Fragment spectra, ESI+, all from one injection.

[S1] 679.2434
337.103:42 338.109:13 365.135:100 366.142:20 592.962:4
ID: Tentative composition C35H35N8O5S+. A better scan would help confirm this. RT 12.7 min.
Ranked candidates for C35H34N8O5S [M+H]+: [C-]#[N+]C(=Cc1cc2c(s1)-c1ccc(N(C)CCOC(=O)NCc3ccc(COc4nc(N)nc5nc[nH]c45)cc3)cc1C2(C)C)C(=O)OC 0.19; COC(=O)C(C#N)=Cc1cc2c(s1)-c1ccc(N(C)CCOC(=O)NCc3ccc(COc4nc(N)nc5nc[nH]c45)cc3)cc1C2(C)C 0.07; other 0.74

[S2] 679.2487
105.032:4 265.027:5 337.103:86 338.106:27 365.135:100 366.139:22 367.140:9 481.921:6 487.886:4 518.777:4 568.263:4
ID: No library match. Formula candidates: C35H39N2O12+, score 0.11. RT 12.7 min.

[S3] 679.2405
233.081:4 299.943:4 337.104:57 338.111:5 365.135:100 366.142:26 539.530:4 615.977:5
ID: Tentative composition C35H35N8O5S+. A better scan would help confirm this. RT 12.8 min.
Ranked candidates for C35H34N8O5S [M+H]+: [C-]#[N+]C(=Cc1cc2c(s1)-c1ccc(N(C)CCOC(=O)NCc3ccc(COc4nc(N)nc5nc[nH]c45)cc3)cc1C2(C)C)C(=O)OC 0.13; COC(=O)C(C#N)=Cc1cc2c(s1)-c1ccc(N(C)CCOC(=O)NCc3ccc(COc4nc(N)nc5nc[nH]c45)cc3)cc1C2(C)C 0.05; other 0.82

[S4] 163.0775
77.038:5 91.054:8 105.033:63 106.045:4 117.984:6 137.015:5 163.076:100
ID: C10H11O2+; most likely C10H10O2 as [M+H]+. No structure assigned. RT 12.8 min.
Ranked candidates for C10H10O2 [M+H]+: Benzoylacetone, CC(=O)CC(=O)c1ccccc1 0.07; Allyl benzoate, C=CCOC(=O)c1ccccc1 0.05; 3-methyl-2,4-benzodioxepine, CC1OC=c2ccccc2=CO1 0.04; 6-(furan-2-yl)hex-5-yn-2-one, CC(=O)CCC#Cc1ccco1 0.04; 1-(7-methoxycyclohepta-1,3,4,6-tetraen-1-yl)ethanone, COC1=CC=C=CC=C1C(C)=O 0.03; other 0.77
Assigned peaks: 77.038 C6H5+; 91.054 C7H7+; 105.033 C7H5O+; 163.076 C10H11O2+ (precursor)

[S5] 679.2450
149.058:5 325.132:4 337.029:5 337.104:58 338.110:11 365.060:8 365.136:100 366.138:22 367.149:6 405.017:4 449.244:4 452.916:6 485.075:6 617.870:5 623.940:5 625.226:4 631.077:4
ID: Tentative composition C35H35N8O5S+. A better scan would help confirm this. RT 12.9 min.
Ranked candidates for C35H34N8O5S [M+H]+: [C-]#[N+]C(=Cc1cc2c(s1)-c1ccc(N(C)CCOC(=O)NCc3ccc(COc4nc(N)nc5nc[nH]c45)cc3)cc1C2(C)C)C(=O)OC 0.19; COC(=O)C(C#N)=Cc1cc2c(s1)-c1ccc(N(C)CCOC(=O)NCc3ccc(COc4nc(N)nc5nc[nH]c45)cc3)cc1C2(C)C 0.07; other 0.74
Assigned peaks: 485.075 C22H13N8O4S+; 625.226 C35H29N8O4+

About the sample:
Species: Homo sapiens
Instrument: maXis
Material: feces
Project: Danone fermentation study
